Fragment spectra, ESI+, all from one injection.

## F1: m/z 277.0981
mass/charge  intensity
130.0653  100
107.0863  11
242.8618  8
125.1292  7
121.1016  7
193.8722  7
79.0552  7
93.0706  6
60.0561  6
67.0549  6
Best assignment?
Candidate ion formulas, none certain: C17H13N2O2+ (score 0.11, explains 61%). Low-mass fragments fit 130.0653 C9H8N+, 121.1016 C9H13+, 107.0863 C8H11+, 93.0706 C7H9+, 67.0549 C5H7+. Possible markers: 130.0653 (indole methylene). Eluted at 13.1 min.

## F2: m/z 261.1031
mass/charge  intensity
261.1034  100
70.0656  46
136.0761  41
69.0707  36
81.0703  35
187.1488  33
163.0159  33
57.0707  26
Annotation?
Tentative composition C17H13N2O+. This scan alone may not settle the call. Eluted at 13.2 min.

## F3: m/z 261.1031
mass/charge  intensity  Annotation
261.1021  100  precursor
243.0914  15  C17H11N2+ (loss of H2O)
233.1075  13  C16H13N2+ (loss of CO)
216.0806  8  C16H10N+ (loss of CH3NO)
136.0759  3
70.0657  2
92.0312  2
117.0578  2  C8H7N+•
95.0862  2
96.9327  1
144.0437  1
107.0860  1
69.0705  1
57.0706  1
What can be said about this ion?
Ion C17H13N2O+, likely [M+H]+ of C17H12N2O; structure open. Eluted at 13.3 min.
Chance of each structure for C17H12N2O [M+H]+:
3-(1H-indol-3-ylmethylidene)-1H-indol-2-one, O=C1Nc2ccccc2C1=Cc1c[nH]c2ccccc12: 5%
3-(1H-indol-6-ylmethylidene)-1H-indol-2-one, O=C1Nc2ccccc2C1=Cc1ccc2cc[nH]c2c1: 4%
3-(1H-indol-3-yl)-1H-indole-2-carbaldehyde, O=Cc1[nH]c2ccccc2c1-c1c[nH]c2ccccc12: 3%
not listed: 88%

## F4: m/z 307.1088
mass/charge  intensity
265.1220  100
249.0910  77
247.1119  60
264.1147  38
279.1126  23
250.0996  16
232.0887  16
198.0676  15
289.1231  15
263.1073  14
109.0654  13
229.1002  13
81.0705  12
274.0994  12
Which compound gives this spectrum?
Likely metal adduct ion. Eluted at 13.3 min.

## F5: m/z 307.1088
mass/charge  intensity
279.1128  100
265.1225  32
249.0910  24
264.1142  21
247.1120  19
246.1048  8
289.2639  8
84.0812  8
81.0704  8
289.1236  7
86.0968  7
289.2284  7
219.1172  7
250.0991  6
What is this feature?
Low-mass fragments fit 86.0968 C5H12N+, 84.0812 C5H10N+, 81.0704 C6H9+. Eluted at 13.4 min.

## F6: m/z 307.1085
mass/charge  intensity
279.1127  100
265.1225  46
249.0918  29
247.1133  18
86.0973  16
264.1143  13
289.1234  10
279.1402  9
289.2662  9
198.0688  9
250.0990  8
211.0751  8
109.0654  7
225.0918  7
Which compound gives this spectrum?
Low-mass fragments fit 109.0654 C7H9O+, 86.0973 C5H12N+. Possible markers: 86.0973 (leucine or isoleucine immonium). Eluted at 13.4 min.

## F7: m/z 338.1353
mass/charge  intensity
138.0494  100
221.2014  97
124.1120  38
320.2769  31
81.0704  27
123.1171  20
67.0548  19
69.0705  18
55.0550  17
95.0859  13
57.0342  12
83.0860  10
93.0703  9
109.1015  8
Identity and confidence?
Low-mass fragments fit 124.1120 C8H14N+, 123.1171 C9H15+, 109.1015 C8H13+, 95.0859 C7H11+, 93.0703 C7H9+, 83.0860 C6H11+, 81.0704 C6H9+, 69.0705 C5H9+, 67.0548 C5H7+, 57.0342 C3H5O+, 55.0550 C4H7+. Eluted at 13.4 min.

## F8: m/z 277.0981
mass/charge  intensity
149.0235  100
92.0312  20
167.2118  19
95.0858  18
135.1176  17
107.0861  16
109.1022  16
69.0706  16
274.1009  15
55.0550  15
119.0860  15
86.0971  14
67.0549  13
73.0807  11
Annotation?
Low-mass fragments fit 135.1176 C10H15+, 119.0860 C9H11+, 107.0861 C8H11+, 95.0858 C7H11+, 86.0971 C5H12N+, 69.0706 C5H9+, 67.0549 C5H7+, 55.0550 C4H7+. Eluted at 13.4 min.

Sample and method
Sample origin: Caenorhabditis elegans
MS platform: Q Exactive HF
Run details: material: spent medium (exo-metabolome); genotype: wild type (N2); method: MS2 acquisition: prm
Study: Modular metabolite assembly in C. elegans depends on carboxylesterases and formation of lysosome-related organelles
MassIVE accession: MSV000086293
